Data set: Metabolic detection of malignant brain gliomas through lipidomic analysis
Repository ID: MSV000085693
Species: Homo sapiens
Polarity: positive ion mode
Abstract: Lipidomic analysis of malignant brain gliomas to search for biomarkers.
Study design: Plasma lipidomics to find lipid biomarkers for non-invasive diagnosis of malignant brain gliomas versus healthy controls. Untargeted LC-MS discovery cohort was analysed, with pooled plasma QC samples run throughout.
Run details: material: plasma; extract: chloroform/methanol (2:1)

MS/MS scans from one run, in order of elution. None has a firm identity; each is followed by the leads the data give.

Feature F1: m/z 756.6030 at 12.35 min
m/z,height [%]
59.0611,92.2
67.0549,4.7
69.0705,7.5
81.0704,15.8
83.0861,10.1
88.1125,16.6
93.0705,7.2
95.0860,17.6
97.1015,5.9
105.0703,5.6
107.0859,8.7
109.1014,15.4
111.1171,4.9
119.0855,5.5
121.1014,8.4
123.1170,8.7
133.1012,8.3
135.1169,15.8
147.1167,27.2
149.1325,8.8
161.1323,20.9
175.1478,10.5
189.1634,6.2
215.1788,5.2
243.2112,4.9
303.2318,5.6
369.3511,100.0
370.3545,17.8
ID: Low-mass fragments fit 161.1323 C12H17+, 149.1325 C11H17+, 147.1167 C11H15+, 135.1169 C10H15+, 133.1012 C10H13+, 123.1170 C9H15+, 121.1014 C9H13+, 119.0855 C9H11+, 109.1014 C8H13+, 107.0859 C8H11+, 105.0703 C8H9+, 97.1015 C7H13+, 95.0860 C7H11+, 93.0705 C7H9+, 88.1125 C5H14N+, 83.0861 C6H11+, 81.0704 C6H9+, 69.0705 C5H9+, 59.0611 C2H7N2+.

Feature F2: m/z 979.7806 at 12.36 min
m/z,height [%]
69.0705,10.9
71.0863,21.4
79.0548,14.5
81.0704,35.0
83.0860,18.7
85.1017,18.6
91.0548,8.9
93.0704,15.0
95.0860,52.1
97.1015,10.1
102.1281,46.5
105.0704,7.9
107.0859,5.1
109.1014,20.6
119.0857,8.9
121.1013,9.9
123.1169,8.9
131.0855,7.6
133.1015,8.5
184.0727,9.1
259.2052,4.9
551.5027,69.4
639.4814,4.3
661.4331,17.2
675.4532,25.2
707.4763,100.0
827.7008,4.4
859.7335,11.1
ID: Ion formula probably C65H103O6+. Another ion of the same compound would help confirm this. Estimated probability 0.69.
Fragment ions: m/z 69.0705 C5H9+ | m/z 71.0863 C5H11+ | m/z 79.0548 C6H7+ | m/z 81.0704 C6H9+ | m/z 83.0860 C6H11+ | m/z 85.1017 C6H13+ | m/z 91.0548 C7H7+ | m/z 93.0704 C7H9+ | m/z 95.0860 C7H11+ | m/z 97.1015 C7H13+ | m/z 105.0704 C8H9+ | m/z 107.0859 C8H11+ | m/z 109.1014 C8H13+ | m/z 119.0857 C9H11+ | m/z 121.1013 C9H13+ | m/z 123.1169 C9H15+ | m/z 131.0855 C10H11+ | m/z 133.1015 C10H13+ | m/z 259.2052 C18H27O+ | m/z 551.5027 C35H67O4+ | m/z 639.4814 C44H63O3+ | m/z 859.7335 C61H95O2+

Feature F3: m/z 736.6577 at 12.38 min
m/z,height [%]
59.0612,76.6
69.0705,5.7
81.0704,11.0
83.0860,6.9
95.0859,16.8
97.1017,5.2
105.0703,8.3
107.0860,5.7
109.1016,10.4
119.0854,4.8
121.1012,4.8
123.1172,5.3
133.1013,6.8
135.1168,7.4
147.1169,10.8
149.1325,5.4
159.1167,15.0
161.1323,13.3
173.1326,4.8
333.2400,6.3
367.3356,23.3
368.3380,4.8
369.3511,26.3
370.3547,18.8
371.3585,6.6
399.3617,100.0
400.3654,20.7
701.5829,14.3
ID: Low-mass fragments fit 161.1323 C12H17+, 159.1167 C12H15+, 149.1325 C11H17+, 147.1169 C11H15+, 135.1168 C10H15+, 133.1013 C10H13+, 123.1172 C9H15+, 109.1016 C8H13+, 107.0860 C8H11+, 105.0703 C8H9+, 97.1017 C7H13+, 95.0859 C7H11+, 83.0860 C6H11+, 81.0704 C6H9+, 69.0705 C5H9+, 59.0612 C2H7N2+.

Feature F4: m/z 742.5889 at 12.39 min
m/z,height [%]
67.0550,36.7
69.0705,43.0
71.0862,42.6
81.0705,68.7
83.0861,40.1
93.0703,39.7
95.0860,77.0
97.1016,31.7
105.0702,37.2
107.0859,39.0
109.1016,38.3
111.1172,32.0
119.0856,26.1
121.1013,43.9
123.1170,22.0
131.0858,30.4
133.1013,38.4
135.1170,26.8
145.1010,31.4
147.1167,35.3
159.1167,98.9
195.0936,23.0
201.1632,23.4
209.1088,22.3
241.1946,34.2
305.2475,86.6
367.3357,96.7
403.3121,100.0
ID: Tentative formulas, best first: C46H81NO4P+ (100% of fragment height). Low-mass fragments fit 159.1167 C12H15+, 147.1167 C11H15+, 145.1010 C11H13+, 135.1170 C10H15+, 133.1013 C10H13+, 131.0858 C10H11+, 123.1170 C9H15+, 121.1013 C9H13+, 119.0856 C9H11+, 111.1172 C8H15+, 109.1016 C8H13+, 107.0859 C8H11+, 105.0702 C8H9+, 97.1016 C7H13+, 95.0860 C7H11+, 93.0703 C7H9+, 83.0861 C6H11+, 81.0705 C6H9+, 71.0862 C5H11+, 69.0705 C5H9+, 67.0550 C5H7+.

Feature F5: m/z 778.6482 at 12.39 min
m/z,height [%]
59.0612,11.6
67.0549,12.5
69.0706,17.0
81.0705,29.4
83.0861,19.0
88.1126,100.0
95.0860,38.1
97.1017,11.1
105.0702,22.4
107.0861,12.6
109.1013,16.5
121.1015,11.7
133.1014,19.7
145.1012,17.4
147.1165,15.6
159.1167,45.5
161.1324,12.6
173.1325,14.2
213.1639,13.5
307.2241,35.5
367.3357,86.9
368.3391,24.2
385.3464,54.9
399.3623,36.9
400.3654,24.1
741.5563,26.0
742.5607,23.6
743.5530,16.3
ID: Low-mass fragments fit 173.1325 C13H17+, 161.1324 C12H17+, 159.1167 C12H15+, 147.1165 C11H15+, 145.1012 C11H13+, 133.1014 C10H13+, 121.1015 C9H13+, 109.1013 C8H13+, 107.0861 C8H11+, 105.0702 C8H9+, 97.1017 C7H13+, 95.0860 C7H11+, 88.1126 C5H14N+, 83.0861 C6H11+, 81.0705 C6H9+, 69.0706 C5H9+, 67.0549 C5H7+, 59.0612 C2H7N2+.

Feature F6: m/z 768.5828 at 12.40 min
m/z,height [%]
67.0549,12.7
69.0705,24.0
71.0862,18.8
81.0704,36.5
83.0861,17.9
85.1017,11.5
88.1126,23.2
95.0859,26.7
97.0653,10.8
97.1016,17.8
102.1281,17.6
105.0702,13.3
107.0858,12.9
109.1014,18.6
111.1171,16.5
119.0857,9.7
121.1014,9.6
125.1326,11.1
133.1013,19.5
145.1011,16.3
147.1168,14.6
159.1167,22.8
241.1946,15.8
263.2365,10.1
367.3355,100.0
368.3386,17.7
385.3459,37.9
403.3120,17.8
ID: Ion formula probably C40H82NO12+. This spectrum alone may not be enough to confirm it. Estimated probability 0.58.
Fragment ions: m/z 67.0549 C5H7+ | m/z 69.0705 C5H9+ | m/z 71.0862 C5H11+ | m/z 81.0704 C6H9+ | m/z 83.0861 C6H11+ | m/z 85.1017 C6H13+ | m/z 95.0859 C7H11+ | m/z 97.0653 C6H9O+ | m/z 97.1016 C7H13+ | m/z 105.0702 C8H9+ | m/z 107.0858 C8H11+ | m/z 109.1014 C8H13+ | m/z 111.1171 C8H15+ | m/z 119.0857 C9H11+ | m/z 121.1014 C9H13+ | m/z 125.1326 C9H17+ | m/z 133.1013 C10H13+ | m/z 145.1011 C11H13+ | m/z 147.1168 C11H15+ | m/z 159.1167 C12H15+ | m/z 241.1946 C18H25+ | m/z 263.2365 C18H31O+ | m/z 367.3355 C27H43+ | m/z 385.3459 C27H45O+ | m/z 403.3120 C25H41NO3+•

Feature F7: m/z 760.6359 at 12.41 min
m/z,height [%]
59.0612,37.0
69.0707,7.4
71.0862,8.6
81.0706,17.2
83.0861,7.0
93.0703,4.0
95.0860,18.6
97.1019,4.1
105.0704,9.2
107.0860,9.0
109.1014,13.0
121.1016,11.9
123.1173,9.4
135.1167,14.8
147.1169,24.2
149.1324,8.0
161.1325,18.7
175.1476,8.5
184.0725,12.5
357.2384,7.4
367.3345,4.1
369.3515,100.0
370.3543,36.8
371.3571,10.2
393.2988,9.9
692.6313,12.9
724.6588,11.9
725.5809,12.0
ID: Low-mass fragments fit 161.1325 C12H17+, 149.1324 C11H17+, 147.1169 C11H15+, 135.1167 C10H15+, 123.1173 C9H15+, 121.1016 C9H13+, 109.1014 C8H13+, 107.0860 C8H11+, 105.0704 C8H9+, 95.0860 C7H11+, 83.0861 C6H11+, 81.0706 C6H9+, 71.0862 C5H11+, 69.0707 C5H9+, 59.0612 C2H7N2+.

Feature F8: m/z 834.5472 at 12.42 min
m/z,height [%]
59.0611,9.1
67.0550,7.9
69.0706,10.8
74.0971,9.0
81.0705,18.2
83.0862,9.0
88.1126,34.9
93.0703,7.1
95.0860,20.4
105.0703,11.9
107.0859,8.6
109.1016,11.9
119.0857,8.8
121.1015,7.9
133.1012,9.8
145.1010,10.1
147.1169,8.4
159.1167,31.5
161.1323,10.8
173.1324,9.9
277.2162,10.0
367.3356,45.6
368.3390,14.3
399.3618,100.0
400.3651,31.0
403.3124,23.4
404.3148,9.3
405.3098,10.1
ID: Low-mass fragments fit 173.1324 C13H17+, 161.1323 C12H17+, 159.1167 C12H15+, 147.1169 C11H15+, 145.1010 C11H13+, 133.1012 C10H13+, 121.1015 C9H13+, 119.0857 C9H11+, 109.1016 C8H13+, 107.0859 C8H11+, 105.0703 C8H9+, 95.0860 C7H11+, 93.0703 C7H9+, 88.1126 C5H14N+, 83.0862 C6H11+, 81.0705 C6H9+, 74.0971 C4H12N+, 69.0706 C5H9+, 67.0550 C5H7+, 59.0611 C2H7N2+.

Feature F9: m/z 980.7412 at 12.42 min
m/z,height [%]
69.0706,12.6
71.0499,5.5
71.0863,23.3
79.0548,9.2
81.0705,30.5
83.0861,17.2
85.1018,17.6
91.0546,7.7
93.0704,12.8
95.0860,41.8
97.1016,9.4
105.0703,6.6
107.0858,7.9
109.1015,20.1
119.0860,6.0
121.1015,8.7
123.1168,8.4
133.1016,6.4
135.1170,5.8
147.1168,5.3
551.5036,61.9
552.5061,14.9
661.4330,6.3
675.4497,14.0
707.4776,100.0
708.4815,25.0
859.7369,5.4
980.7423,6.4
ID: Low-mass fragments fit 147.1168 C11H15+, 135.1170 C10H15+, 133.1016 C10H13+, 123.1168 C9H15+, 121.1015 C9H13+, 119.0860 C9H11+, 109.1015 C8H13+, 107.0858 C8H11+, 105.0703 C8H9+, 97.1016 C7H13+, 95.0860 C7H11+, 93.0704 C7H9+, 91.0546 C7H7+, 85.1018 C6H13+, 83.0861 C6H11+, 81.0705 C6H9+, 79.0548 C6H7+, 71.0863 C5H11+, 71.0499 C4H7O+, 69.0706 C5H9+.

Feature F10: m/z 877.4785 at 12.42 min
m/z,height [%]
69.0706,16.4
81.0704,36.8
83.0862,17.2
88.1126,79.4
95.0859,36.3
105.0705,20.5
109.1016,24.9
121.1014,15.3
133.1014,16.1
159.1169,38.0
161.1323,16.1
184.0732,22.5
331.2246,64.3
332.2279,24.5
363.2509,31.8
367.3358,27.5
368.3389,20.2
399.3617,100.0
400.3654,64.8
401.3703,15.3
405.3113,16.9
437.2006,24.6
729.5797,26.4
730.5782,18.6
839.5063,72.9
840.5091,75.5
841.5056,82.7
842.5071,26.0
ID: Precursor loses HCl to 841.5056. Low-mass fragments fit 161.1323 C12H17+, 159.1169 C12H15+, 133.1014 C10H13+, 121.1014 C9H13+, 109.1016 C8H13+, 105.0705 C8H9+, 95.0859 C7H11+, 88.1126 C5H14N+, 83.0862 C6H11+, 81.0704 C6H9+, 69.0706 C5H9+.

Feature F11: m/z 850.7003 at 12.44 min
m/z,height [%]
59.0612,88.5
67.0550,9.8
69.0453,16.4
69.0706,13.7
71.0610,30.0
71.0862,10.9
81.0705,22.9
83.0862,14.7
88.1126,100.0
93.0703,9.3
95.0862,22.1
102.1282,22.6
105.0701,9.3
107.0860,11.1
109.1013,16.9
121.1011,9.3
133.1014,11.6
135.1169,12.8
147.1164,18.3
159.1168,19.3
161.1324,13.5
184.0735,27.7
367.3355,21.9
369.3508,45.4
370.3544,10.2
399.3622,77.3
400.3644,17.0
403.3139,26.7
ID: Low-mass fragments fit 161.1324 C12H17+, 159.1168 C12H15+, 135.1169 C10H15+, 133.1014 C10H13+, 121.1011 C9H13+, 109.1013 C8H13+, 107.0860 C8H11+, 105.0701 C8H9+, 102.1282 C6H16N+, 95.0862 C7H11+, 93.0703 C7H9+, 88.1126 C5H14N+, 83.0862 C6H11+, 81.0705 C6H9+, 71.0862 C5H11+, 71.0610 C3H7N2+, 69.0706 C5H9+, 69.0453 C3H5N2+, 67.0550 C5H7+, 59.0612 C2H7N2+.

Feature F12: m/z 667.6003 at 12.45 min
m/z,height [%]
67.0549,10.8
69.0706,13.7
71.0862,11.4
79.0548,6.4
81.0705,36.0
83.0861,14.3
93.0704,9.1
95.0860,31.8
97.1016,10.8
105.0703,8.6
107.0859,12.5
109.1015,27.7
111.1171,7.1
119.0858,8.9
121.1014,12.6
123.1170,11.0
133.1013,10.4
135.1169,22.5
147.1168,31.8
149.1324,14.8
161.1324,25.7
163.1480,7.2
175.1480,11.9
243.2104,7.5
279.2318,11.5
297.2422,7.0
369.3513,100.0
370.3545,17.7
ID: Likely the lipid CE 18:1;O (C45H78O3, [M+H]+). Estimated probability 0.89.
Fragment ions: m/z 67.0549 C5H7+ | m/z 69.0706 C5H9+ | m/z 71.0862 C5H11+ | m/z 79.0548 C6H7+ | m/z 81.0705 C6H9+ | m/z 83.0861 C6H11+ | m/z 93.0704 C7H9+ | m/z 95.0860 C7H11+ | m/z 97.1016 C7H13+ | m/z 105.0703 C8H9+ | m/z 107.0859 C8H11+ | m/z 109.1015 C8H13+ | m/z 111.1171 C8H15+ | m/z 119.0858 C9H11+ | m/z 121.1014 C9H13+ | m/z 123.1170 C9H15+ | m/z 133.1013 C10H13+ | m/z 135.1169 C10H15+ | m/z 147.1168 C11H15+ | m/z 149.1324 C11H17+ | m/z 161.1324 C12H17+ | m/z 163.1480 C12H19+ | m/z 175.1480 C13H19+ | m/z 243.2104 C18H27+ | m/z 279.2318 C18H31O2+ | m/z 297.2422 C18H33O3+ | m/z 369.3513 C27H45+

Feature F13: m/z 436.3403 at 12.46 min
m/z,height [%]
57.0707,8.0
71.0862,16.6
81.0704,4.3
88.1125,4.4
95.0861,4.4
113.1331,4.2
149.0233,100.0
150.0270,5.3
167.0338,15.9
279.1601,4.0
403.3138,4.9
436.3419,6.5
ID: Ion C26H46NO4+, likely [M+NH4]+ of C26H42O4; structure open. Likely class: Benzene and substituted derivatives. Estimated probability 0.90.
Ranked candidates for C26H42O4 [M+NH4]+: Dinonyl phthalate, CCCCCCCCCOC(=O)c1ccccc1C(=O)OCCCCCCCCC, p=0.11 | Octyl decyl phthalate, CCCCCCCCCCOC(=O)c1ccccc1C(=O)OCCCCCCCC, p=0.05 | 1-O-heptyl 2-O-undecyl benzene-1,2-dicarboxylate, CCCCCCCCCCCOC(=O)c1ccccc1C(=O)OCCCCCCC, p=0.04 | bis(2-ethylheptyl) benzene-1,2-dicarboxylate, CCCCCC(CC)COC(=O)c1ccccc1C(=O)OCC(CC)CCCCC, p=0.03 | other, p=0.77
Fragment ions: m/z 57.0707 C4H9+ | m/z 71.0862 C5H11+ | m/z 81.0704 C6H9+ | m/z 95.0861 C7H11+ | m/z 113.1331 C8H17+ | m/z 149.0233 C8H5O3+ | m/z 167.0338 C8H7O4+ | m/z 279.1601 C16H23O4+ | m/z 436.3419 precursor

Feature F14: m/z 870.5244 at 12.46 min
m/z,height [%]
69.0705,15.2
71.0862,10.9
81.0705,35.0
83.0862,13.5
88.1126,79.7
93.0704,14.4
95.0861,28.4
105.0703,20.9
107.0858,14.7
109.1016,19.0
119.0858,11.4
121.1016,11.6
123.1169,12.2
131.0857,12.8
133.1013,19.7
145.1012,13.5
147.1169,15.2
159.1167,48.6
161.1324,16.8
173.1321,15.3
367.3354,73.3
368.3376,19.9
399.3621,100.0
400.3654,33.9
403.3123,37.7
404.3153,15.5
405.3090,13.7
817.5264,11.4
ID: Low-mass fragments fit 161.1324 C12H17+, 159.1167 C12H15+, 147.1169 C11H15+, 145.1012 C11H13+, 133.1013 C10H13+, 131.0857 C10H11+, 123.1169 C9H15+, 121.1016 C9H13+, 119.0858 C9H11+, 109.1016 C8H13+, 107.0858 C8H11+, 105.0703 C8H9+, 95.0861 C7H11+, 93.0704 C7H9+, 88.1126 C5H14N+, 83.0862 C6H11+, 81.0705 C6H9+, 71.0862 C5H11+, 69.0705 C5H9+.

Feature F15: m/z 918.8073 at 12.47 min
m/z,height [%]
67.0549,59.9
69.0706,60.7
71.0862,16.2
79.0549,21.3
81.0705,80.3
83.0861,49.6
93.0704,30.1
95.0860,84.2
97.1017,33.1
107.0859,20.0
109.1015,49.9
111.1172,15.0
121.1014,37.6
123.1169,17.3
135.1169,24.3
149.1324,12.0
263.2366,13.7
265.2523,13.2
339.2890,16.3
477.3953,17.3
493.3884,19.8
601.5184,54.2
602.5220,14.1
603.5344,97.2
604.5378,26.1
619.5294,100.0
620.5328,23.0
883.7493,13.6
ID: Ion formula probably C57H108NO7+.
Fragment ions: m/z 67.0549 C5H7+ | m/z 69.0706 C5H9+ | m/z 71.0862 C5H11+ | m/z 79.0549 C6H7+ | m/z 81.0705 C6H9+ | m/z 83.0861 C6H11+ | m/z 93.0704 C7H9+ | m/z 95.0860 C7H11+ | m/z 97.1017 C7H13+ | m/z 107.0859 C8H11+ | m/z 109.1015 C8H13+ | m/z 111.1172 C8H15+ | m/z 121.1014 C9H13+ | m/z 123.1169 C9H15+ | m/z 135.1169 C10H15+ | m/z 149.1324 C11H17+ | m/z 263.2366 C18H31O+ | m/z 265.2523 C18H33O+ | m/z 339.2890 C21H39O3+ | m/z 477.3953 C30H53O4+ | m/z 493.3884 C30H53O5+ | m/z 601.5184 C39H69O4+ | m/z 603.5344 C39H71O4+ | m/z 619.5294 C39H71O5+

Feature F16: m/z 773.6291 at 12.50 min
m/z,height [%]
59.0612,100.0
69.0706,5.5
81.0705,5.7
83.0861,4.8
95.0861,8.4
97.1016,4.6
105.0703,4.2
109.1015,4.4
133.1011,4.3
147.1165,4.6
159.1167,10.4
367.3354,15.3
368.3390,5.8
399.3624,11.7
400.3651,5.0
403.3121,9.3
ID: Low-mass fragments fit 159.1167 C12H15+, 95.0861 C7H11+, 81.0705 C6H9+, 69.0706 C5H9+, 59.0612 C2H7N2+.

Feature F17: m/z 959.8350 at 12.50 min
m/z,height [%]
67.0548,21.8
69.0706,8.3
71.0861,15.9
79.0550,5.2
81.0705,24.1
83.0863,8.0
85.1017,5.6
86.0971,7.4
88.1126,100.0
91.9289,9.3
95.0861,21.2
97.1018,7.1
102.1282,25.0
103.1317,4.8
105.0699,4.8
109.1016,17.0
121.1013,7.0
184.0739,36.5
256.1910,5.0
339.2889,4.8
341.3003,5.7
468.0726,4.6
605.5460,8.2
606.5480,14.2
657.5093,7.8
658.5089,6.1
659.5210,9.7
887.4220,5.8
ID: Low-mass fragments fit 121.1013 C9H13+, 109.1016 C8H13+, 102.1282 C6H16N+, 97.1018 C7H13+, 95.0861 C7H11+, 88.1126 C5H14N+, 86.0971 C5H12N+, 85.1017 C6H13+, 83.0863 C6H11+, 81.0705 C6H9+, 79.0550 C6H7+, 71.0861 C5H11+, 69.0706 C5H9+, 67.0548 C5H7+.

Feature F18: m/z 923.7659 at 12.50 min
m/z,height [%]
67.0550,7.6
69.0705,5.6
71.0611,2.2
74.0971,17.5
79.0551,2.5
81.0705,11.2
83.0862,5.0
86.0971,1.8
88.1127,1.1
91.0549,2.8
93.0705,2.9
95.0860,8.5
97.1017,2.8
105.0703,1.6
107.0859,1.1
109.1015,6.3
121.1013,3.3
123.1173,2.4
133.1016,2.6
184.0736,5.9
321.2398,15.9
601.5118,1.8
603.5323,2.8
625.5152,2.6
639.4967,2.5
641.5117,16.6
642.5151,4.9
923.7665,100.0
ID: Low-mass fragments fit 133.1016 C10H13+, 123.1173 C9H15+, 121.1013 C9H13+, 109.1015 C8H13+, 107.0859 C8H11+, 105.0703 C8H9+, 97.1017 C7H13+, 95.0860 C7H11+, 93.0705 C7H9+, 91.0549 C7H7+, 88.1127 C5H14N+, 86.0971 C5H12N+, 83.0862 C6H11+, 81.0705 C6H9+, 79.0551 C6H7+, 74.0971 C4H12N+, 71.0611 C3H7N2+, 69.0705 C5H9+, 67.0550 C5H7+. Possible markers: 91.0549 (benzyl or tropylium).

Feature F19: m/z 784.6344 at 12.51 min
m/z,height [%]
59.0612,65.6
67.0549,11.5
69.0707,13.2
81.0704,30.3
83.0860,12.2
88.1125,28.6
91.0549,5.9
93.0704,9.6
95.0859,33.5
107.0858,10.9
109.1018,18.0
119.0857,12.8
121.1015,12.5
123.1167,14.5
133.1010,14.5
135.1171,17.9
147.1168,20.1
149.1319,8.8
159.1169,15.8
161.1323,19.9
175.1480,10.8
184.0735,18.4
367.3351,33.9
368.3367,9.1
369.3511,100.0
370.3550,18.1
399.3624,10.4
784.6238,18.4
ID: Low-mass fragments fit 161.1323 C12H17+, 159.1169 C12H15+, 147.1168 C11H15+, 135.1171 C10H15+, 133.1010 C10H13+, 123.1167 C9H15+, 121.1015 C9H13+, 119.0857 C9H11+, 109.1018 C8H13+, 107.0858 C8H11+, 95.0859 C7H11+, 93.0704 C7H9+, 91.0549 C7H7+, 88.1125 C5H14N+, 83.0860 C6H11+, 81.0704 C6H9+, 69.0707 C5H9+, 67.0549 C5H7+, 59.0612 C2H7N2+.
